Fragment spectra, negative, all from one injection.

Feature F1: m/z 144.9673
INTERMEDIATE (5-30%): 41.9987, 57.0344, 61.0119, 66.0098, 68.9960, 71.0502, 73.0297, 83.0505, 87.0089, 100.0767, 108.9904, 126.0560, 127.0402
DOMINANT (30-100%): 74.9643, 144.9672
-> Tentative composition C3HClF3O-. A better scan would help confirm this. The spectrum may be mixed. RT = 4 s Energy setting: 30.

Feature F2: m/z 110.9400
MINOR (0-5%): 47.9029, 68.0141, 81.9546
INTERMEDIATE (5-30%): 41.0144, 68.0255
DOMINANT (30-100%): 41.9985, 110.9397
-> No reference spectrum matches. Formula: undetermined. The spectrum may be mixed. RT = 3 s Energy setting: 30.

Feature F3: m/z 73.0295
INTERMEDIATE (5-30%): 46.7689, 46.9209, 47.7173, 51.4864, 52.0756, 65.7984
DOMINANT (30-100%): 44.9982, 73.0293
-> The ion is C3H5O2-. The spectrum may be mixed. RT = 11 s Energy setting: 30.

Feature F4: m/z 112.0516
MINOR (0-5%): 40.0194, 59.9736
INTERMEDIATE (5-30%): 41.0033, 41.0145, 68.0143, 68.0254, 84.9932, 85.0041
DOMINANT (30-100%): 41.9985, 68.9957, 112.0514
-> Fragments: 41.9985 CNO-, 41.0033 C2HO-. C4H6N3O-; most likely C4H7N3O as [M-H]-. No structure assigned. The spectrum may be mixed. RT = 17 s Energy setting: 30.

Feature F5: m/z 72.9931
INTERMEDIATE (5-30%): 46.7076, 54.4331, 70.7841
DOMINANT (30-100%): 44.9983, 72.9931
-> The ion is C2HO3-. A better scan would help confirm this. The spectrum may be mixed. RT = 5 s Energy setting: 30.
Candidates for C2H2O3 [M-H]-, with the chance of each: glyoxylate, O=CC(=O)O 0.27; something else 0.73

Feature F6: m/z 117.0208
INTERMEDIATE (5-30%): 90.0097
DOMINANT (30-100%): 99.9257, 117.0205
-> Reads as inorganic or metal-containing ion. The spectrum may be mixed. RT = 11 s Energy setting: 30.

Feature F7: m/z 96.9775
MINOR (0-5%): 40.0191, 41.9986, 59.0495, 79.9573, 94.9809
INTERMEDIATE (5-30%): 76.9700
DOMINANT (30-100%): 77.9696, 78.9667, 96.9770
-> Reads as inorganic or metal-containing ion. The spectrum may be mixed. RT = 1 s Energy setting: 30.

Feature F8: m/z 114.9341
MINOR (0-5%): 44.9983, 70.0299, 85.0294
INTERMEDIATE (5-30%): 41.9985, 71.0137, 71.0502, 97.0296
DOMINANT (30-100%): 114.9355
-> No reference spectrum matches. Formula: undetermined. The spectrum may be mixed. RT = 16 s Energy setting: 30.

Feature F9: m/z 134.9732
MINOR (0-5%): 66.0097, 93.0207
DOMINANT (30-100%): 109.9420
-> Reads as inorganic or metal-containing ion. The spectrum may be mixed. RT = 15 s Energy setting: 30.

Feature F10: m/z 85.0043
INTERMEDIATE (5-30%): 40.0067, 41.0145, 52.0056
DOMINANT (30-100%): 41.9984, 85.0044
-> Tentative composition C2HN2O2-. The spectrum may be mixed. RT = 14 s Energy setting: 30.

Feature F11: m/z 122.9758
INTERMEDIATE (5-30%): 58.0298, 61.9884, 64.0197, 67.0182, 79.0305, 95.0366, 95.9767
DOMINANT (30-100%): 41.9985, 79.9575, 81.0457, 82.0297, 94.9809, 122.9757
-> The ion is C2H3O4S-. The spectrum may be mixed. RT = 16 s Energy setting: 30.

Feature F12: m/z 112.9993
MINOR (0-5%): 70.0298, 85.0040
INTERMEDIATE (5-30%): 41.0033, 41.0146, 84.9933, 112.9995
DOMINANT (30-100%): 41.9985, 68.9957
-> C3HN2O3-; most likely C3H2N2O3 as [M-H]-. No structure assigned. The spectrum may be mixed. RT = 4 s Energy setting: 30.

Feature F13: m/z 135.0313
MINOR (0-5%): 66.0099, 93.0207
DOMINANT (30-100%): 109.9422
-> Tentative composition C5H3N4O-. Some main peaks are unassigned, so the spectrum may be mixed. The spectrum may be mixed. RT = 2 s Energy setting: 30.

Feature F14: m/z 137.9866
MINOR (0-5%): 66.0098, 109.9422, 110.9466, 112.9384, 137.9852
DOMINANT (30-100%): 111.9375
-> Reads as inorganic or metal-containing ion. The spectrum may be mixed. RT = 8 s Energy setting: 30.

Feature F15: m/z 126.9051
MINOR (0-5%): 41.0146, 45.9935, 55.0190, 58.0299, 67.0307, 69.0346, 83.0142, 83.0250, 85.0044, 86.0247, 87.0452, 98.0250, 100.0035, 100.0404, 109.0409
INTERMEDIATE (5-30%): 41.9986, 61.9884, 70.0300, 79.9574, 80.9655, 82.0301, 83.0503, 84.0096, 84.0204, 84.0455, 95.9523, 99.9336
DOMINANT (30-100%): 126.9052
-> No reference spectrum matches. Formula: undetermined. The spectrum may be mixed. RT = 11 s Energy setting: 30.

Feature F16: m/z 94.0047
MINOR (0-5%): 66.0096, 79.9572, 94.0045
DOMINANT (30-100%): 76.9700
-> The ion is C3N3O-. Another ion of the same compound would help confirm this. Some main peaks are unassigned, so the spectrum may be mixed. RT = 5 s Energy setting: 30.

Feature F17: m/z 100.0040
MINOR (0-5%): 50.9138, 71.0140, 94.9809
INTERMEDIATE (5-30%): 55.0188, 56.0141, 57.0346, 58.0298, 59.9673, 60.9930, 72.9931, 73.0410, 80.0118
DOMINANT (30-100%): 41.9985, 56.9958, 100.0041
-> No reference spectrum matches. Formula: undetermined. Precursor loses HCN to 72.9931, CO2 to 56.0141. Small ions: 72.9931 C2HO3-, 56.0141 C2H2NO-. RT = 5 s Energy setting: 30.

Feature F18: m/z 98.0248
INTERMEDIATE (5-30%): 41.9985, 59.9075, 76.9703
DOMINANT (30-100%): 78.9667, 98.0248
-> Tentative composition C4H4NO2-. RT = 4 s Energy setting: 30.

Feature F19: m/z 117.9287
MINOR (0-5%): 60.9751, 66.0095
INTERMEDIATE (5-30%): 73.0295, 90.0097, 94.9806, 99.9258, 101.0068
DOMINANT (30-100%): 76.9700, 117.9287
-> Reads as inorganic or metal-containing ion. RT = 3 s Energy setting: 30.

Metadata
MS platform: Thermo Orbitrap Exploris 120
Run details: run type: pooled QC; chromatography: HILIC; ACQUITY UPLC BEH Amide (150 x 2.1 mm, 1.7 μm); material: Tumor cells
Title: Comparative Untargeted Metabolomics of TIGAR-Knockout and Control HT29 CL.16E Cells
